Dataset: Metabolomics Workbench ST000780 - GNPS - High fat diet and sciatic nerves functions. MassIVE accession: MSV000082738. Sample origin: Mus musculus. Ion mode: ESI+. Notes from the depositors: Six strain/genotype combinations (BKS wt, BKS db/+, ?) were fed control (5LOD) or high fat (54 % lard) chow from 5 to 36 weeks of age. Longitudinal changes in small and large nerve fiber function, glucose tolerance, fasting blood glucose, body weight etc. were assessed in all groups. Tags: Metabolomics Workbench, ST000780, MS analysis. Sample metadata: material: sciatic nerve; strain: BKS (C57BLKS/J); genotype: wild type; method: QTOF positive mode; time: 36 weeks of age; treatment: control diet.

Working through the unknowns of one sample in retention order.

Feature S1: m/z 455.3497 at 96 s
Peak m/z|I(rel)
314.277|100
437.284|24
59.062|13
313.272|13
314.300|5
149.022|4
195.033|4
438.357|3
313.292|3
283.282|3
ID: Ion formula probably C25H47N2O5+. Another ion of the same compound would help confirm this.

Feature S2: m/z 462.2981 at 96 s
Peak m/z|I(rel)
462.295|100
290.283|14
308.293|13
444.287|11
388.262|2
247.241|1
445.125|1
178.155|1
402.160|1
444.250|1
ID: Ranked ion formulas (unconfirmed): C23H45NO6P+, score 0.81; C25H40N3O5+, score 0.10. The first would be C23H44NO6P as [M+H]+. If C23H45NO6P+: assigned ions: 444.287 C23H43NO5P+, 388.262 C20H39NO4P+, 308.293 C20H38NO+, 290.283 C20H36N+, 247.241 C18H31+. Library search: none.

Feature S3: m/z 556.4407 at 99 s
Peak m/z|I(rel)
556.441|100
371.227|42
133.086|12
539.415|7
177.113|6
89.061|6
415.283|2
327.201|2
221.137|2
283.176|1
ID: Likely Octaethylene glycol monododecyl ether, CCCCCCCCCCCCOCCOCCOCCOCCOCCOCCOCCOCCO or a close isomer (C28H58O9, [M+NH4]+). Likely class: Organooxygen compounds. Estimated probability 0.71.
Ranked candidates for C28H58O9 [M+NH4]+: Octaethylene glycol monododecyl ether, CCCCCCCCCCCCOCCOCCOCCOCCOCCOCCOCCOCCO: 0.71 | other: 0.29
Fragment ions: 89.061: C4H9O2+ | 133.086: C6H13O3+ | 177.113: C8H17O4+ | 327.201: C14H31O8+ | 371.227: C16H35O9+ | 539.415: C28H59O9+ | 556.441: precursor

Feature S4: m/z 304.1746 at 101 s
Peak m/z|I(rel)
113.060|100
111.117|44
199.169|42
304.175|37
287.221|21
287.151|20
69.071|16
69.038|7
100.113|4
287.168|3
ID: [M+NH4]+ of C14H22O6; best candidate, uncertain: C=C(C)C(=O)OCCOCCOCCOC(=O)C(=C)C. Estimated probability 0.62.
Ranked candidates for C14H22O6 [M+NH4]+: C=C(C)C(=O)OCCOCCOCCOC(=O)C(=C)C: 0.62 | other: 0.38
Fragment ions: 69.071: C5H9+ | 111.117: C8H15+ | 113.060: C6H9O2+ | 199.169: C12H23O2+ | 287.151: C14H23O6+ | 304.175: precursor

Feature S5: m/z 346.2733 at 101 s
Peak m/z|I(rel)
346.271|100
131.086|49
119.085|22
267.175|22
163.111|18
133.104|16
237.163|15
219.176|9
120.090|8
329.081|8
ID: Low-mass fragments fit 131.086 C10H11+. Ranked ion formulas (unconfirmed): C22H36NO2+, score 0.42. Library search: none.

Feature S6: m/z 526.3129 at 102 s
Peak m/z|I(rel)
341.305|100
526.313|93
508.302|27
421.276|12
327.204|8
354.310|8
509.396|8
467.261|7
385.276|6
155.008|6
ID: Tentatively the lipid LPS 18:0 (C24H48NO9P, [M+H]+). Estimated probability 0.63.
Fragment ions: 341.305: C21H41O3+ | 508.302: C24H47NO8P+ | 526.313: precursor

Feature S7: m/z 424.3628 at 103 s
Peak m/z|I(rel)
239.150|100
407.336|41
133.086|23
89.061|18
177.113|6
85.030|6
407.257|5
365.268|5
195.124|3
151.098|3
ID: Likely Laureth-5, CCCCCCCCCCCCOCCOCCOCCOCCOCCO or a close isomer (C22H46O6, [M+NH4]+). Likely class: Organooxygen compounds. Estimated probability 0.78.
Ranked candidates for C22H46O6 [M+NH4]+: Laureth-5, CCCCCCCCCCCCOCCOCCOCCOCCOCCO: 0.78 | CCCCCCCCCCC(C)OCCOCCOCCOCCOCCO: 0.04 | other: 0.18
Fragment ions: 239.150: C10H23O6+ | 407.336: C22H47O6+

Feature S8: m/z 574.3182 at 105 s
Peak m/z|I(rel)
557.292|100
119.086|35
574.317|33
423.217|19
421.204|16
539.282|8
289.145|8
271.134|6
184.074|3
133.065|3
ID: Precursor loses NH3 to 557.292. Low-mass fragments fit 119.086 C9H11+. No confident formula. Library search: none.

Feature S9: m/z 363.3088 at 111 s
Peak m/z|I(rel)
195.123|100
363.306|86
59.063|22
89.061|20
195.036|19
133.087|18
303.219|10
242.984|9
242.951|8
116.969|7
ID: Ranked ion formulas (unconfirmed): C20H43O5+, score 0.15. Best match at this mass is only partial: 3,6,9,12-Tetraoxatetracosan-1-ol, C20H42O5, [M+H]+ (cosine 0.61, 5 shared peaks).

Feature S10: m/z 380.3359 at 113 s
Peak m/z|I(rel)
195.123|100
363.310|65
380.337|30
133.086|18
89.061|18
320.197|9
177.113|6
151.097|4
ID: Likely 3,6,9,12-Tetraoxatetracosan-1-ol, CCCCCCCCCCCCOCCOCCOCCOCCO or a close isomer (C20H42O5, [M+NH4]+). Likely class: Organooxygen compounds. Estimated probability 0.79.
Ranked candidates for C20H42O5 [M+NH4]+: 3,6,9,12-Tetraoxatetracosan-1-ol, CCCCCCCCCCCCOCCOCCOCCOCCO: 0.79 | 2-[2-[2-[2-(3-methylundecoxy)ethoxy]ethoxy]ethoxy]ethanol, CCCCCCCCC(C)CCOCCOCCOCCOCCO: 0.04 | other: 0.17
Fragment ions: 195.123: C8H19O5+ | 363.310: C20H43O5+ | 380.337: precursor

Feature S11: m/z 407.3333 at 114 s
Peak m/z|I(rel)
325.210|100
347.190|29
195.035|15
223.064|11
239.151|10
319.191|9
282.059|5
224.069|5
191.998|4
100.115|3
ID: Ion formula probably C22H47O6+. A better scan would help confirm this.

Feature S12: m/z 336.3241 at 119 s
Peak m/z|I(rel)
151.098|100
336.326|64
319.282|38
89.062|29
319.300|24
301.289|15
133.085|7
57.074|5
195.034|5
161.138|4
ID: Ion formula probably C22H42NO+. A better scan would help confirm this.

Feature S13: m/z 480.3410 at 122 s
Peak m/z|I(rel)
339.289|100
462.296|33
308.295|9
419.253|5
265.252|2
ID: Ion formula probably C24H51NO6P+. Estimated probability 0.57.
Fragment ions: 308.295: C20H38NO+ | 339.289: C21H39O3+

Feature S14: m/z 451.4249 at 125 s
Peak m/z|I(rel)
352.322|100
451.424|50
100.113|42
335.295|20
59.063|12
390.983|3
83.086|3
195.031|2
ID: Ranked ion formulas (unconfirmed): C28H55N2O2+, score 0.68. The first would be C28H54N2O2 as [M+H]+. If C28H55N2O2+: peaks explained: 352.322 C22H42NO2+, 335.295 C22H39O2+, 100.113 C6H14N+. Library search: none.

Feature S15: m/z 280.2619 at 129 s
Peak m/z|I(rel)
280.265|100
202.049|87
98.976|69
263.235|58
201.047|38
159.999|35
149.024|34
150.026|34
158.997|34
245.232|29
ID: Ion formula probably C18H34NO+. Much of the strong signal is not assigned to this ion.

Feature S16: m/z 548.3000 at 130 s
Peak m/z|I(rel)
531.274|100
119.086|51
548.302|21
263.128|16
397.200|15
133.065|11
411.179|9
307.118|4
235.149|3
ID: C33H42NO6+; most likely C33H38O6 as [M+NH4]+. No structure assigned. Estimated probability 0.90.
Fragment ions: 119.086: C9H11+ | 133.065: C9H9O+ | 263.128: C15H19O4+ | 397.200: C24H29O5+ | 411.179: C24H27O6+ | 531.274: C33H39O6+ | 548.302: precursor

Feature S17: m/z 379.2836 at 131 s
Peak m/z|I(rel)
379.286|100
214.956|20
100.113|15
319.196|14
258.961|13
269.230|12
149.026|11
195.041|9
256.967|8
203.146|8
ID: Ion formula probably C23H39O4+.

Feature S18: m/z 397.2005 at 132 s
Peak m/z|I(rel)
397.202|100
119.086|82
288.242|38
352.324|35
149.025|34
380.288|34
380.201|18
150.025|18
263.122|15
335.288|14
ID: Ion formula probably C22H30NaO5+. A better scan would help confirm this.

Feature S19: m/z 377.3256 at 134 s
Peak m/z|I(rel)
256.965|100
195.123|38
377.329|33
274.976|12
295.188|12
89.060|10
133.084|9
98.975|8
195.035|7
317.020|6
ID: Ion formula probably C21H45O5+.

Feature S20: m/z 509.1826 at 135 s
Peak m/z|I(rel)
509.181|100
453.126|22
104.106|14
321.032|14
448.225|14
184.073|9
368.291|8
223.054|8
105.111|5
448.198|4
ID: Low-mass fragments fit 104.106 C5H14NO+. No confident formula. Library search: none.

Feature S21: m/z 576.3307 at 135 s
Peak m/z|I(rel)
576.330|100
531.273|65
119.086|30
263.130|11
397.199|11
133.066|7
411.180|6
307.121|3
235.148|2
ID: Low-mass fragments fit 119.086 C9H11+. Ranked ion formulas (unconfirmed): C35H46NO6+, score 0.36; C28H51NO9P+, score 0.11. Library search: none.

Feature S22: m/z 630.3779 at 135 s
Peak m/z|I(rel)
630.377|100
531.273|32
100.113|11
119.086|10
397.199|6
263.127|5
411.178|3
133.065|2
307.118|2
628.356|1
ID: Low-mass fragments fit 119.086 C9H11+, 100.113 C6H14N+. Ranked ion formulas (unconfirmed): C39H52NO6+, score 0.16. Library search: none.

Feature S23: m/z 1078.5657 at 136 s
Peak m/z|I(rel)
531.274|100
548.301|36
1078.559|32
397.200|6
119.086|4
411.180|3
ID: Ion formula probably C66H80NO12+. Another ion of the same compound would help confirm this. Much of the strong signal is not assigned to this ion.

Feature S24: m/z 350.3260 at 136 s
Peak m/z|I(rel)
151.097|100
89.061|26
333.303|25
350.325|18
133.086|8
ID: Tentatively 2-[2-(2-tridecoxyethoxy)ethoxy]ethanol, CCCCCCCCCCCCCOCCOCCOCCO or a related isomer (C19H40O4, [M+NH4]+). Estimated probability 0.51.
Ranked candidates for C19H40O4 [M+NH4]+: 2-[2-(2-tridecoxyethoxy)ethoxy]ethanol, CCCCCCCCCCCCCOCCOCCOCCO: 0.51 | other: 0.49
Fragment ions: 151.097: C6H15O4+ | 333.303: C19H41O4+ | 350.325: precursor

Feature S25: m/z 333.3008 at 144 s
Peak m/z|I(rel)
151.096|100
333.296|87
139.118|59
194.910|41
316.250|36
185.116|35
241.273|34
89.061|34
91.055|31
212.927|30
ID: Ion formula probably C19H41O4+. A better scan would help confirm this.

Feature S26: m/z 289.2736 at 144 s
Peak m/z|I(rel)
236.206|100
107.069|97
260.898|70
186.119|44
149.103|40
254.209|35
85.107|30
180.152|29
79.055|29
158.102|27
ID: Composition C17H37O3+; not identified further. A better scan would help confirm this.

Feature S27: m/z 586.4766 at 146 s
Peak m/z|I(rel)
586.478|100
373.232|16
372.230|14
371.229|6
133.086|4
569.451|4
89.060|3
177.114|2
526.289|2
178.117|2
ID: Precursor loses NH3 to 569.451. Low-mass fragments fit 89.060 C4H9O2+. No confident formula. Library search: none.

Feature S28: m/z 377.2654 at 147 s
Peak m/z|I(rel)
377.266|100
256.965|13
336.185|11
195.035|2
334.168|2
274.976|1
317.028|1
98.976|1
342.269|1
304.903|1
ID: Ion formula probably C21H38NaO4+. Another ion of the same compound would help confirm this.

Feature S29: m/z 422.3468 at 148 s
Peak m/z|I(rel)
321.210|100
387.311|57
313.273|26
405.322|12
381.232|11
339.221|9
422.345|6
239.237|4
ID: Composition C22H48NO6+; not identified further. Much of the strong signal is not assigned to this ion.

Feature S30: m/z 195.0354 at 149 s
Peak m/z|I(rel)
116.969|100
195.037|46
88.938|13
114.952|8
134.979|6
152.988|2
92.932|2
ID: Likely inorganic or metal-containing ion. Estimated probability 0.80.

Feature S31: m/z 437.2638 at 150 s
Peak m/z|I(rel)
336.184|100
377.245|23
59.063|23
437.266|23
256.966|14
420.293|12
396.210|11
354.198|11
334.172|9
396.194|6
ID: Precursor loses C2H4O2 to 377.245. Ranked ion formulas (unconfirmed): C21H42O7P+, score 0.19. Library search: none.

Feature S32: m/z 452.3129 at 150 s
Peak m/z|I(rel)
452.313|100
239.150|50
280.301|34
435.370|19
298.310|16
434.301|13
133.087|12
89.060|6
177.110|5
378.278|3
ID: Ion formula probably C22H47NO6P+. Likely class: Glycerophospholipids. A better scan would help confirm this. Estimated probability 0.88.
Fragment ions: 280.301: C19H38N+ | 298.310: C19H40NO+ | 378.278: C19H41NO4P+ | 434.301: C22H45NO5P+ | 452.313: precursor

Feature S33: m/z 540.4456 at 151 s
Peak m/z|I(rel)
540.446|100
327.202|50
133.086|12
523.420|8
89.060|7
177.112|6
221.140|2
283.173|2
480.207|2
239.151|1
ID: C28H62NO8+; most likely C28H58O8 as [M+NH4]+. No structure assigned. Estimated probability 0.87.
Ranked candidates for C28H58O8 [M+NH4]+: CCCCCCCCCCCCCCOCCOCCOCCOCCOCCOCCOCCO: 0.26 | CCCCCCCCCCCCC(C)OCCOCCOCCOCCOCCOCCOCCO (in silico): 0.06 | other: 0.68
Fragment ions: 327.202: C14H31O8+ | 523.420: C28H59O8+ | 540.446: precursor

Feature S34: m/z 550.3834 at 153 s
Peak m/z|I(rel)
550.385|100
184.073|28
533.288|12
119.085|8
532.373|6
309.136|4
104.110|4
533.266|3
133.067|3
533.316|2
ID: Likely the lipid LPC 20:1 (C28H56NO7P, [M+H]+). Estimated probability 0.75.
Fragment ions: 119.085: C9H11+ | 184.073: C5H15NO4P+ | 532.373: C28H55NO6P+ | 550.385: precursor
